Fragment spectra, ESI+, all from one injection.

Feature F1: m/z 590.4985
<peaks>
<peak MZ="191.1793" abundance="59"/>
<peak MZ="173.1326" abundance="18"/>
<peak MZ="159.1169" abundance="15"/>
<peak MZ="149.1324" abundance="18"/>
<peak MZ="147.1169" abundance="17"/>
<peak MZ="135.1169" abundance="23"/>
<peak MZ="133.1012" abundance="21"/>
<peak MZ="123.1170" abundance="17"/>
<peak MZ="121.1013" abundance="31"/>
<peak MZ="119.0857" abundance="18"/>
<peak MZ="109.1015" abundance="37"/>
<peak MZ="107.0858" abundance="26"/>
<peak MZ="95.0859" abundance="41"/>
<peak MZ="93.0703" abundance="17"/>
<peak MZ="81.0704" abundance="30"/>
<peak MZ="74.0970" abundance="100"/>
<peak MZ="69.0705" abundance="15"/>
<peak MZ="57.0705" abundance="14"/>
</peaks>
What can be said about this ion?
Low-mass fragments fit 149.1324 C11H17+, 119.0857 C9H11+, 109.1015 C8H13+, 107.0858 C8H11+, 95.0859 C7H11+, 93.0703 C7H9+, 81.0704 C6H9+. Retention 10.0 min.

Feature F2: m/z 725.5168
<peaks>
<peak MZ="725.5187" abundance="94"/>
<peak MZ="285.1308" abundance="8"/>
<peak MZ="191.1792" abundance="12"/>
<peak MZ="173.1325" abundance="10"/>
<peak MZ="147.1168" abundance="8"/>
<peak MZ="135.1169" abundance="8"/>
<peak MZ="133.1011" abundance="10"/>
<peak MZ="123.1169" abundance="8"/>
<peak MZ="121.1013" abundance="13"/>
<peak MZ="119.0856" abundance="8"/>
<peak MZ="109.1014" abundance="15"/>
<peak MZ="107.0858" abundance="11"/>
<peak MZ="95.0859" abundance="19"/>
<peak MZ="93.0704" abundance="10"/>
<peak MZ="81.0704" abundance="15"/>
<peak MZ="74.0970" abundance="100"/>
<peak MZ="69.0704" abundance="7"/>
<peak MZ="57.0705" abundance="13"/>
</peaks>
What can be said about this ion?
Low-mass fragments fit 119.0856 C9H11+, 109.1014 C8H13+, 107.0858 C8H11+, 95.0859 C7H11+, 93.0704 C7H9+, 81.0704 C6H9+, 74.0970 C4H12N+, 69.0704 C5H9+. Retention 10.0 min.

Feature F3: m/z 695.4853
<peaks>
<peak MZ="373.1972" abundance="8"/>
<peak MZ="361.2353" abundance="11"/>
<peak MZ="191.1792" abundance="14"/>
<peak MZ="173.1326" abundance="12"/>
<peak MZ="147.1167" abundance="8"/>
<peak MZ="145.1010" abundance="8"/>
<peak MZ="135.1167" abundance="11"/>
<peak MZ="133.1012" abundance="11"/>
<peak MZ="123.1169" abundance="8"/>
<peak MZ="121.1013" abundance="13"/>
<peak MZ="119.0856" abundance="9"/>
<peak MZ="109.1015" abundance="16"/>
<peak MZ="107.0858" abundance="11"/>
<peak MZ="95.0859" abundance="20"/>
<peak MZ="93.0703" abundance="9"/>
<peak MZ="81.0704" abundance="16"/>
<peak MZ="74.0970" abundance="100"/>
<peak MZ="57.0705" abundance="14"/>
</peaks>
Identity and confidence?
Low-mass fragments fit 119.0856 C9H11+, 109.1015 C8H13+, 107.0858 C8H11+, 95.0859 C7H11+, 93.0703 C7H9+, 81.0704 C6H9+, 74.0970 C4H12N+. Retention 10.1 min.

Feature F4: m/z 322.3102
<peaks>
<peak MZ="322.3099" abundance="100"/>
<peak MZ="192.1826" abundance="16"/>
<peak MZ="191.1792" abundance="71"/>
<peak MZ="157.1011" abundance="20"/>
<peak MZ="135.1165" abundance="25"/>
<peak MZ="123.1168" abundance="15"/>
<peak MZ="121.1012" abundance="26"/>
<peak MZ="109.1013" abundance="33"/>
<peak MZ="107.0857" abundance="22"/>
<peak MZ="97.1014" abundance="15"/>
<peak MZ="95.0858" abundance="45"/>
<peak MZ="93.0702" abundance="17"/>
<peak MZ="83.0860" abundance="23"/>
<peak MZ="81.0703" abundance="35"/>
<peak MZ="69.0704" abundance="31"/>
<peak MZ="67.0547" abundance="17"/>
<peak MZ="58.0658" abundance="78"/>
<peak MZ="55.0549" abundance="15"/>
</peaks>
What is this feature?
Best ion formula, uncertain: C21H40NO+. Estimated probability 0.59. Retention 10.1 min.
Peaks: 55.0549 C4H7+; 58.0658 C3H8N+; 67.0547 C5H7+; 69.0704 C5H9+; 81.0703 C6H9+; 83.0860 C6H11+; 93.0702 C7H9+; 95.0858 C7H11+; 97.1014 C7H13+; 107.0857 C8H11+; 109.1013 C8H13+; 191.1792 C14H23+; 322.3099 C21H40NO+ precursor

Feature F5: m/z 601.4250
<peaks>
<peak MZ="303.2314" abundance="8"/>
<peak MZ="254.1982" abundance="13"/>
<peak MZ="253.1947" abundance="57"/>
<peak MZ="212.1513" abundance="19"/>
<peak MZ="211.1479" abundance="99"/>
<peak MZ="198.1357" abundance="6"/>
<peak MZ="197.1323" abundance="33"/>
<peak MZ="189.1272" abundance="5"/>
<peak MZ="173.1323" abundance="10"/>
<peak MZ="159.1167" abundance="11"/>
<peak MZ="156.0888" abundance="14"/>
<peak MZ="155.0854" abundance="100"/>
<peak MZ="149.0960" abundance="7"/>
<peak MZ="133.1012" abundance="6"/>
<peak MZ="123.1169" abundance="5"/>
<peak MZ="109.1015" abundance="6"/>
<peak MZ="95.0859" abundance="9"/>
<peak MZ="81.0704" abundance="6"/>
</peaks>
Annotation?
Best ion formula, uncertain: C40H57O4+. Likely class: Prenol lipids. Estimated probability 0.86. Retention 10.1 min.
Peaks: 81.0704 C6H9+; 95.0859 C7H11+; 109.1015 C8H13+; 155.0854 C12H11+; 189.1272 C13H17O+; 197.1323 C15H17+; 211.1479 C16H19+; 253.1947 C19H25+; 303.2314 C20H31O2+

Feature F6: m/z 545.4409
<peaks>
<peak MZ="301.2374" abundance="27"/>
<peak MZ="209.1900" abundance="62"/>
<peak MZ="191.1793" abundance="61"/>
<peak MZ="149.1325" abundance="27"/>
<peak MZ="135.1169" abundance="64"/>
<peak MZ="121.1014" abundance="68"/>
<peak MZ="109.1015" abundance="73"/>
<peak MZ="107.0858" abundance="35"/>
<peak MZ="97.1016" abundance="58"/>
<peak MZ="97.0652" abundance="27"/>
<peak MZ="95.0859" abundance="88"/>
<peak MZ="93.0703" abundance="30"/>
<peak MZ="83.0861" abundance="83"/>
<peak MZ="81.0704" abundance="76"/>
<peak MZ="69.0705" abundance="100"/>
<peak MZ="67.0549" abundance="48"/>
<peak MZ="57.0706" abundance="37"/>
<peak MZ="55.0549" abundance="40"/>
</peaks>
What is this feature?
Low-mass fragments fit 149.1325 C11H17+, 109.1015 C8H13+, 107.0858 C8H11+, 97.1016 C7H13+, 97.0652 C6H9O+, 95.0859 C7H11+, 93.0703 C7H9+, 83.0861 C6H11+, 81.0704 C6H9+. Retention 10.3 min.

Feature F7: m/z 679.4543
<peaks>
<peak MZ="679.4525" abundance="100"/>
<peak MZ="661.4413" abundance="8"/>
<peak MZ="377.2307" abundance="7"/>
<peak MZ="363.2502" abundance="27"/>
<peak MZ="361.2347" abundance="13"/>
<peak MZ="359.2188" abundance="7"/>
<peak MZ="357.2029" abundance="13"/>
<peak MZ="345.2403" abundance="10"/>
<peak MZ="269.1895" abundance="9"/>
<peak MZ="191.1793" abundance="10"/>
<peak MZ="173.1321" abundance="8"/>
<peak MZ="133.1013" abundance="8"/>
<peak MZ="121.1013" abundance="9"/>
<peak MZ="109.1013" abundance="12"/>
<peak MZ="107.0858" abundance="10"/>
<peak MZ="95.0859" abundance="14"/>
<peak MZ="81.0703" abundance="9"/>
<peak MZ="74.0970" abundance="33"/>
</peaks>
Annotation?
Low-mass fragments fit 109.1013 C8H13+, 107.0858 C8H11+, 95.0859 C7H11+, 81.0703 C6H9+, 74.0970 C4H12N+. Ranked ion formulas (unconfirmed): C37H63N2O9+ 0.28. Retention 10.1 min.

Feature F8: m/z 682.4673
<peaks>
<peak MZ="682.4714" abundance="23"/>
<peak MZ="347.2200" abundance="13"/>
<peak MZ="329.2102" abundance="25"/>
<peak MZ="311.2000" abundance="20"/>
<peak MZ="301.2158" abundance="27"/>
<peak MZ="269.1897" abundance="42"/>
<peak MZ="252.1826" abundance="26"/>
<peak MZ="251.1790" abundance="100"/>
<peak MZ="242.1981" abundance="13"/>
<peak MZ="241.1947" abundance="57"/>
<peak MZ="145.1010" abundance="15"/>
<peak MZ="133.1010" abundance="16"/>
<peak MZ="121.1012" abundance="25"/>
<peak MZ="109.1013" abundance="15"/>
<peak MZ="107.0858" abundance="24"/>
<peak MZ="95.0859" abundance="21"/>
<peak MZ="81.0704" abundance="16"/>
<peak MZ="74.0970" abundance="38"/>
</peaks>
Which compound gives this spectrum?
Ion formula C41H64NO7+; adduct and structure open. This scan alone may not settle the call. Estimated probability 0.91. Retention 10.2 min.
Peaks: 81.0704 C6H9+; 95.0859 C7H11+; 107.0858 C8H11+; 109.1013 C8H13+; 241.1947 C18H25+; 251.1790 C19H23+; 269.1897 C19H25O+; 301.2158 C20H29O2+; 311.2000 C21H27O2+; 682.4714 C41H64NO7+ precursor

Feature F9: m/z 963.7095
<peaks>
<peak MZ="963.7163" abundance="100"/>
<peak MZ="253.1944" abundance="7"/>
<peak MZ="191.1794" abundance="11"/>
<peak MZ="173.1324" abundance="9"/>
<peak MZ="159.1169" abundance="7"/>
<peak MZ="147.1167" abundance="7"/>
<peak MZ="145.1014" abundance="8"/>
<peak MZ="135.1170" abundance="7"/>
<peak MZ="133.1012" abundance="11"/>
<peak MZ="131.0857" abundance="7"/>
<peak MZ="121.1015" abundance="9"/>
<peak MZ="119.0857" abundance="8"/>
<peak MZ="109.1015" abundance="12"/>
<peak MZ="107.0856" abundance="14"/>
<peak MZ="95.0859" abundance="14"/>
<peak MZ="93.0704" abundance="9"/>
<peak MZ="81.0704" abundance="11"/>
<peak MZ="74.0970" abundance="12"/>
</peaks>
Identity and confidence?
Low-mass fragments fit 119.0857 C9H11+, 109.1015 C8H13+, 107.0856 C8H11+, 95.0859 C7H11+, 93.0704 C7H9+, 81.0704 C6H9+. Retention 10.2 min.

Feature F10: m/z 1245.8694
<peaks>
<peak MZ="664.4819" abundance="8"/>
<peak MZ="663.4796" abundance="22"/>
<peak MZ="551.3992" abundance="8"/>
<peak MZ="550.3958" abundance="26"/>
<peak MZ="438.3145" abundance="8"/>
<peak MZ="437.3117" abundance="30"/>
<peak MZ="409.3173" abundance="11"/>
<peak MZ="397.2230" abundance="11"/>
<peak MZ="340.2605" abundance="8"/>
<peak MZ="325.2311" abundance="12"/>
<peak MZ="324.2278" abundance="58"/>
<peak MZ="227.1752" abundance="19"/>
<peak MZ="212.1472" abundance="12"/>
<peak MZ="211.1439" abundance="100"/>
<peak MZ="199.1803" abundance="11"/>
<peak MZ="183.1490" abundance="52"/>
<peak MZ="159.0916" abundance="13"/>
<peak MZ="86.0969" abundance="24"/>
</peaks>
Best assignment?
Low-mass fragments fit 159.0916 C10H11N2+, 86.0969 C5H12N+. Retention 10.0 min.

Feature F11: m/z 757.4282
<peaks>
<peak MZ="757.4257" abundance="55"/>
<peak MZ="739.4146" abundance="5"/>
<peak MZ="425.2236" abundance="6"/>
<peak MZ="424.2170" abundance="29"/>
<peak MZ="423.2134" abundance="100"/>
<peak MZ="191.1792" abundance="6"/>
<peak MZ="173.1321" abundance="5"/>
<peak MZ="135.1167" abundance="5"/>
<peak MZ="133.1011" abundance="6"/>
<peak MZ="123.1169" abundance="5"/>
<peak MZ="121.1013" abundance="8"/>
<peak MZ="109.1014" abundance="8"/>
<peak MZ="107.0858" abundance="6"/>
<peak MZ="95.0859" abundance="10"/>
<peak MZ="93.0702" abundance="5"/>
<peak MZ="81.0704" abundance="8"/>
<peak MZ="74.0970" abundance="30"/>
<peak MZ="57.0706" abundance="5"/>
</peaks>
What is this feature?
Low-mass fragments fit 109.1014 C8H13+, 107.0858 C8H11+, 95.0859 C7H11+, 93.0702 C7H9+, 81.0704 C6H9+, 74.0970 C4H12N+. Ranked ion formulas (unconfirmed): C41H61N2O11+ 0.12. Retention 9.9 min.

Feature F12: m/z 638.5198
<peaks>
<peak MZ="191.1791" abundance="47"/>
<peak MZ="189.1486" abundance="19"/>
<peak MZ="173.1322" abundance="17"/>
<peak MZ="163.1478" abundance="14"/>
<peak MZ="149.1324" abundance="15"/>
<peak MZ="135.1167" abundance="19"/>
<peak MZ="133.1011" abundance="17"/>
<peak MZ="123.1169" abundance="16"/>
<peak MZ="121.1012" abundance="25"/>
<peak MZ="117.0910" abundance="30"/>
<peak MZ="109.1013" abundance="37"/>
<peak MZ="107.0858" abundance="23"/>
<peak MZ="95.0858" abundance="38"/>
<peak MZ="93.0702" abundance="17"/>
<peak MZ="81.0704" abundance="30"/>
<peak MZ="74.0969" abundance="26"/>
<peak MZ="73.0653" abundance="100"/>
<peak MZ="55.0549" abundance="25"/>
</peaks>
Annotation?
Low-mass fragments fit 149.1324 C11H17+, 117.0910 C6H13O2+, 109.1013 C8H13+, 107.0858 C8H11+, 95.0858 C7H11+, 93.0702 C7H9+, 81.0704 C6H9+, 74.0969 C4H12N+, 73.0653 C4H9O+. Retention 10.1 min.

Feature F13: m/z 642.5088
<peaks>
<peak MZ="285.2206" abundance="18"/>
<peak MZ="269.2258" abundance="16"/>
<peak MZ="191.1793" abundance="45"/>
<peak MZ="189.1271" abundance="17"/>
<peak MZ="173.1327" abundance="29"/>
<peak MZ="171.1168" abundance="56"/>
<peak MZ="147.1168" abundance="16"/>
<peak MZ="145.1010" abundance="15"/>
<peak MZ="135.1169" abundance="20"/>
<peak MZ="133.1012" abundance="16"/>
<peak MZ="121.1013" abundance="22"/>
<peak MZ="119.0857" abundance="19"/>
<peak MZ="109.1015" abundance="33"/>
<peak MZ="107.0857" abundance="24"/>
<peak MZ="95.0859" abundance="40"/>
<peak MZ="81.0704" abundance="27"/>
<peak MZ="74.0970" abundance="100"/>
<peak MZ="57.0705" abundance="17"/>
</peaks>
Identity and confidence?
Best ion formula, uncertain: C40H68NO5+. Estimated probability 0.79. Retention 10.3 min.
Peaks: 57.0705 C4H9+; 74.0970 C4H12N+; 81.0704 C6H9+; 95.0859 C7H11+; 107.0857 C8H11+; 109.1015 C8H13+; 119.0857 C9H11+; 189.1271 C13H17O+; 191.1793 C14H23+; 269.2258 C20H29+

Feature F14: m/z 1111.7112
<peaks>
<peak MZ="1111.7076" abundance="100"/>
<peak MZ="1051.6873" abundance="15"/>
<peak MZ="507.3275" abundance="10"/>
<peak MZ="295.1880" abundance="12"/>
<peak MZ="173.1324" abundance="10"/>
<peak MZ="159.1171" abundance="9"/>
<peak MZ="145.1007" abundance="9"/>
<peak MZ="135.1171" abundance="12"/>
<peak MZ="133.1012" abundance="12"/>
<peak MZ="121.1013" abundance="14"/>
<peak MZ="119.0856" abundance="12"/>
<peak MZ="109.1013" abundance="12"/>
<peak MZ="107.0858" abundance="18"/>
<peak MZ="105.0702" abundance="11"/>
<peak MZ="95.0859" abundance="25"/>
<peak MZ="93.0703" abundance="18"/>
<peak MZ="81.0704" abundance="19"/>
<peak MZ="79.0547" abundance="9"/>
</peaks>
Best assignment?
Low-mass fragments fit 119.0856 C9H11+, 109.1013 C8H13+, 107.0858 C8H11+, 105.0702 C8H9+, 95.0859 C7H11+, 93.0703 C7H9+, 81.0704 C6H9+, 79.0547 C6H7+. Retention 10.3 min.

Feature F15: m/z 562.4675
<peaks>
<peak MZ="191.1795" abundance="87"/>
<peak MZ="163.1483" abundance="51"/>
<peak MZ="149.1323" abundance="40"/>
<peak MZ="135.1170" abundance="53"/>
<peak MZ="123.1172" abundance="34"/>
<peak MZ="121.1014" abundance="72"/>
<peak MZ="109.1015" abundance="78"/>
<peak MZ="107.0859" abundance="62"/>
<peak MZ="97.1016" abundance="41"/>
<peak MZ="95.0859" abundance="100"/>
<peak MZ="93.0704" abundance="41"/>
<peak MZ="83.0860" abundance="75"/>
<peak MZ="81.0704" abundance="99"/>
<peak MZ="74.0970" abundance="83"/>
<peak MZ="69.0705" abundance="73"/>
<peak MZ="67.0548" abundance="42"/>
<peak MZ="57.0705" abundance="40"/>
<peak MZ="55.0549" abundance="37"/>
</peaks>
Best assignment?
Ranked ion formulas (unconfirmed): C31H64NO7+ 0.71. Under C31H64NO7+: fragments: 191.1795 C14H23+, 163.1483 C12H19+, 149.1323 C11H17+, 109.1015 C8H13+, 107.0859 C8H11+, 97.1016 C7H13+, 95.0859 C7H11+, 93.0704 C7H9+, 83.0860 C6H11+, 81.0704 C6H9+, 69.0705 C5H9+, 67.0548 C5H7+, 57.0705 C4H9+, 55.0549 C4H7+. Retention 10.3 min.

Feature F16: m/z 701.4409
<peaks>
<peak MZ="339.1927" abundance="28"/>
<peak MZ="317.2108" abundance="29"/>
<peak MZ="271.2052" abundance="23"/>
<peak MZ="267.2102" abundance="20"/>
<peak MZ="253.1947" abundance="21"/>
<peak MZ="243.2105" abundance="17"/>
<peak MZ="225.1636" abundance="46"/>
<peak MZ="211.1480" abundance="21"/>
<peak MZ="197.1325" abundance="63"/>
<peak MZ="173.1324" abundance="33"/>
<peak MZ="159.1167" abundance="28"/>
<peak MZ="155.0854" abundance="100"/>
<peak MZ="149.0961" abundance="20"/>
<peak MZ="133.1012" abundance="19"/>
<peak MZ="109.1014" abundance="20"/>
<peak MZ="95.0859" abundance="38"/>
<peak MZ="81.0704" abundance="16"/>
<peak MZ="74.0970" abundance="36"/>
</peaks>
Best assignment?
Low-mass fragments fit 155.0854 C12H11+, 109.1014 C8H13+, 95.0859 C7H11+, 81.0704 C6H9+, 74.0970 C4H12N+. Retention 10.0 min.

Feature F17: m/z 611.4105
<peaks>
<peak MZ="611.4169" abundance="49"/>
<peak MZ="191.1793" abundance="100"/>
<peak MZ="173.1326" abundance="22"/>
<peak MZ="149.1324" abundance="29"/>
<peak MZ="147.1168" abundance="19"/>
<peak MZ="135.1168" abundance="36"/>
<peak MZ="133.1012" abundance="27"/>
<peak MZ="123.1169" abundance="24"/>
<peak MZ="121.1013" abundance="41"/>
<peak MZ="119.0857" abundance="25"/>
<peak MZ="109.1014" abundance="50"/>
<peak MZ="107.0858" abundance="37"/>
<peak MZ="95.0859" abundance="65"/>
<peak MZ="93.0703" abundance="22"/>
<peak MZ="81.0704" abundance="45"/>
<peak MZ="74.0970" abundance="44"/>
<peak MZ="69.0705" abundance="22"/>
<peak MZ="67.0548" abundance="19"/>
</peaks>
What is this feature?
Low-mass fragments fit 149.1324 C11H17+, 119.0857 C9H11+, 109.1014 C8H13+, 107.0858 C8H11+, 95.0859 C7H11+, 93.0703 C7H9+, 81.0704 C6H9+, 74.0970 C4H12N+. Ranked ion formulas (unconfirmed): C29H59N2O11+ 0.14. Retention 10.2 min.

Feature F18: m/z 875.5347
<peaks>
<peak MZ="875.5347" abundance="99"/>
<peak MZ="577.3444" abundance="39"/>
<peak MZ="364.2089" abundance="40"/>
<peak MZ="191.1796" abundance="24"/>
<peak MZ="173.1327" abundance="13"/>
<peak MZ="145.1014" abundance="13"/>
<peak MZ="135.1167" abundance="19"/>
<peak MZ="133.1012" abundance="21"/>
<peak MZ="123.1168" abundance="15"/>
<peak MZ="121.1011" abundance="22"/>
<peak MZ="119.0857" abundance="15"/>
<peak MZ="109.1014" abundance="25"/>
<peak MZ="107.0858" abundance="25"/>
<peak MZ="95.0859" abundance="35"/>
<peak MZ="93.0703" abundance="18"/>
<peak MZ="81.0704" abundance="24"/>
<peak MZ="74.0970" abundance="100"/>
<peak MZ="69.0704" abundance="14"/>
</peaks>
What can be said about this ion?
Low-mass fragments fit 119.0857 C9H11+, 109.1014 C8H13+, 107.0858 C8H11+, 95.0859 C7H11+, 93.0703 C7H9+, 81.0704 C6H9+, 74.0970 C4H12N+, 69.0704 C5H9+. Retention 10.3 min.

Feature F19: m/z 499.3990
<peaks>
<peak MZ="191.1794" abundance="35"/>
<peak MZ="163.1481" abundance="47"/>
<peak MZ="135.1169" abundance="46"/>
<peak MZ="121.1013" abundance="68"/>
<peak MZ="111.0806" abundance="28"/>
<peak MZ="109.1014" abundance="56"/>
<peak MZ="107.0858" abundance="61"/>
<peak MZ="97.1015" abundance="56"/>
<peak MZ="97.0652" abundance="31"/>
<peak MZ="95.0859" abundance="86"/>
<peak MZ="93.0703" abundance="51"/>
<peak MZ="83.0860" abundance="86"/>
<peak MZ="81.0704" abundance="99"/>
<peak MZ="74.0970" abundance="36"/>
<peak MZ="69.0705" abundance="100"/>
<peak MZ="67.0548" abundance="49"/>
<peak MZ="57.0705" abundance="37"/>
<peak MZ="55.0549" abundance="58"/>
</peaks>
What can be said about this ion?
Best ion formula, uncertain: C29H55O6+. Another ion of the same compound would help confirm this. Estimated probability 0.88. Retention 9.9 min.
Peaks: 55.0549 C4H7+; 57.0705 C4H9+; 67.0548 C5H7+; 69.0705 C5H9+; 81.0704 C6H9+; 83.0860 C6H11+; 93.0703 C7H9+; 95.0859 C7H11+; 97.0652 C6H9O+; 97.1015 C7H13+; 107.0858 C8H11+; 109.1014 C8H13+; 111.0806 C7H11O+; 163.1481 C12H19+; 191.1794 C14H23+

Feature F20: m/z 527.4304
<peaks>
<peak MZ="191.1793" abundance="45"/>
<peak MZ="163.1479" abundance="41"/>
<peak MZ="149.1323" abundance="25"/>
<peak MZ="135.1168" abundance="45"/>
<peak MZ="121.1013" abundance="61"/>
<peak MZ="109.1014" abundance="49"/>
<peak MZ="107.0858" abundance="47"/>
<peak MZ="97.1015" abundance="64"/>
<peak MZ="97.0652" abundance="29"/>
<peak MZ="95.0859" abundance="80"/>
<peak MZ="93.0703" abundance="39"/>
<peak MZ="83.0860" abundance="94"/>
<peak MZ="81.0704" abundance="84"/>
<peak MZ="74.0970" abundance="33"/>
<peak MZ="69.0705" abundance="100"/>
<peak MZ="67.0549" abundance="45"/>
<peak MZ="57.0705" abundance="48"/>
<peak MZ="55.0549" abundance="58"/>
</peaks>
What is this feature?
Low-mass fragments fit 163.1479 C12H19+, 149.1323 C11H17+, 109.1014 C8H13+, 107.0858 C8H11+, 97.1015 C7H13+, 97.0652 C6H9O+, 95.0859 C7H11+, 93.0703 C7H9+, 83.0860 C6H11+, 81.0704 C6H9+. Retention 10.3 min.

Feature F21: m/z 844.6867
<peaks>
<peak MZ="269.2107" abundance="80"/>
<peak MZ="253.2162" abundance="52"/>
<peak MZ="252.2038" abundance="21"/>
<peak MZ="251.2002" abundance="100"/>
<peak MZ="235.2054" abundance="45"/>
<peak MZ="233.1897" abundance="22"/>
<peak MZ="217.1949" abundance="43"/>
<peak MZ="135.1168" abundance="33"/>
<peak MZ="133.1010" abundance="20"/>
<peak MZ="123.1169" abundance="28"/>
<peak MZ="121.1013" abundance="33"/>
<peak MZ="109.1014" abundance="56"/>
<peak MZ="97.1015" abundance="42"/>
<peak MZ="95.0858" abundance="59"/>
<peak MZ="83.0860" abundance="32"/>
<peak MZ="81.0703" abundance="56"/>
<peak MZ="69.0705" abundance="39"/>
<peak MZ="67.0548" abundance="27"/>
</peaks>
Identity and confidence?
Low-mass fragments fit 109.1014 C8H13+, 97.1015 C7H13+, 95.0858 C7H11+, 83.0860 C6H11+, 81.0703 C6H9+. Retention 10.2 min.

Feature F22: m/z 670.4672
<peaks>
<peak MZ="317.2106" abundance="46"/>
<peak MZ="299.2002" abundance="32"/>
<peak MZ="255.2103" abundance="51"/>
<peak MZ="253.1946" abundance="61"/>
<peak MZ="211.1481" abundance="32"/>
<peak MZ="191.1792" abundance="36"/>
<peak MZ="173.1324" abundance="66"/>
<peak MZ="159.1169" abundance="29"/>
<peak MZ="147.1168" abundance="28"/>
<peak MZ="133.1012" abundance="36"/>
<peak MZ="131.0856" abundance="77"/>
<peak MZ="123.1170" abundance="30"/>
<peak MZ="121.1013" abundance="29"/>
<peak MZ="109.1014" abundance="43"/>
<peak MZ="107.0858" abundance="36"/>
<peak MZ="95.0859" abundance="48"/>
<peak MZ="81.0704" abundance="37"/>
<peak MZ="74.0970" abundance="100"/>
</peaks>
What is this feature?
Best ion formula, uncertain: C40H64NO7+. Estimated probability 0.59. Retention 9.9 min.
Peaks: 74.0970 C4H12N+; 81.0704 C6H9+; 95.0859 C7H11+; 107.0858 C8H11+; 109.1014 C8H13+; 191.1792 C14H23+; 211.1481 C16H19+; 253.1946 C19H25+; 255.2103 C19H27+; 299.2002 C20H27O2+; 317.2106 C20H29O3+

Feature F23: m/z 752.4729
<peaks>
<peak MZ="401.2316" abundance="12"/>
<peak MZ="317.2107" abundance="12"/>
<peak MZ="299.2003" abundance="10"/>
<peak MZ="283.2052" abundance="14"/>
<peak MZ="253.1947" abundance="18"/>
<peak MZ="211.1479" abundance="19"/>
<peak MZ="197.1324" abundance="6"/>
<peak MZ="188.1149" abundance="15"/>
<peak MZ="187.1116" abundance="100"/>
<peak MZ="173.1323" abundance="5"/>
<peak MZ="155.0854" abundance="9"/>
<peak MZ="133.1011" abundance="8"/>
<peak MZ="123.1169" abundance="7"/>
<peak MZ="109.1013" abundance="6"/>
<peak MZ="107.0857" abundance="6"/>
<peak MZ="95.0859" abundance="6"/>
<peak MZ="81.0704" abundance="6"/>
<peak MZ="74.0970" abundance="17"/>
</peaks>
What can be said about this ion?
Ranked ion formulas (unconfirmed): C44H66NO9+ 0.66. If right, neutral C44H65NO9, [M+H]+. Under C44H66NO9+: fragments: 401.2316 C24H33O5+, 317.2107 C20H29O3+, 299.2003 C20H27O2+, 283.2052 C20H27O+, 253.1947 C19H25+, 211.1479 C16H19+, 197.1324 C15H17+, 187.1116 C13H15O+, 155.0854 C12H11+, 109.1013 C8H13+, 107.0857 C8H11+, 95.0859 C7H11+, 81.0704 C6H9+, 74.0970 C4H12N+. Retention 9.9 min.

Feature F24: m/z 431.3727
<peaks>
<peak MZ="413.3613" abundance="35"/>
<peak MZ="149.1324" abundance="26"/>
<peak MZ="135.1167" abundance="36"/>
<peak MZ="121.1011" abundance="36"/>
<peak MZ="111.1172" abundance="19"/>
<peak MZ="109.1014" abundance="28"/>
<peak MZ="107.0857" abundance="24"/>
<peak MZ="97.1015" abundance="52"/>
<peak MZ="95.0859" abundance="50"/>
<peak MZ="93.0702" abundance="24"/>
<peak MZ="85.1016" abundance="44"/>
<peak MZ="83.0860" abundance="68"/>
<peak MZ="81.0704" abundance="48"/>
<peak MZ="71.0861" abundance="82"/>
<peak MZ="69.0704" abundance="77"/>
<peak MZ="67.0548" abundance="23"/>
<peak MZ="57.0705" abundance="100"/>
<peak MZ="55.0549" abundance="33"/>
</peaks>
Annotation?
Best ion formula, uncertain: C25H51O5+. Another ion of the same compound would help confirm this. Estimated probability 0.78. Retention 10.2 min.
Peaks: 55.0549 C4H7+; 57.0705 C4H9+; 67.0548 C5H7+; 69.0704 C5H9+; 71.0861 C5H11+; 81.0704 C6H9+; 83.0860 C6H11+; 85.1016 C6H13+; 93.0702 C7H9+; 95.0859 C7H11+; 97.1015 C7H13+; 107.0857 C8H11+; 109.1014 C8H13+; 111.1172 C8H15+; 149.1324 C11H17+

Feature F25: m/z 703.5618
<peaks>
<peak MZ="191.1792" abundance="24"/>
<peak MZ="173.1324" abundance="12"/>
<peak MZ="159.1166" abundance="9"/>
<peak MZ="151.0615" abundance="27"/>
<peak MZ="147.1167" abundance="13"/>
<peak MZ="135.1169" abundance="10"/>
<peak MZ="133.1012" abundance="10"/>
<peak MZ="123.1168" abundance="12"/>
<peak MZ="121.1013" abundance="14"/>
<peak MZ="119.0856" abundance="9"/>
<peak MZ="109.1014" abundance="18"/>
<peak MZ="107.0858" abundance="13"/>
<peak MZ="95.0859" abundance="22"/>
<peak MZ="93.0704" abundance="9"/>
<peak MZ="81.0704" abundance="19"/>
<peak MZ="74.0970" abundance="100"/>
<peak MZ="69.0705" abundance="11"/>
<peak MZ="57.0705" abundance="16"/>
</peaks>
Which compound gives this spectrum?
Low-mass fragments fit 151.0615 C6H7N4O+, 119.0856 C9H11+, 109.1014 C8H13+, 107.0858 C8H11+, 95.0859 C7H11+, 93.0704 C7H9+, 81.0704 C6H9+, 74.0970 C4H12N+. Retention 10.3 min.

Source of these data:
Source given for the study: environmental samples
Mass spectrometer: Q Exactive HF
Preparation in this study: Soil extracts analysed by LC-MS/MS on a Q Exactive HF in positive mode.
Method: positive mode LC-MS/MS, Q Exactive HF
Material: forest soil
Setting: forest
Dataset: Tuebingen Forest Soil Meta-Metabolome
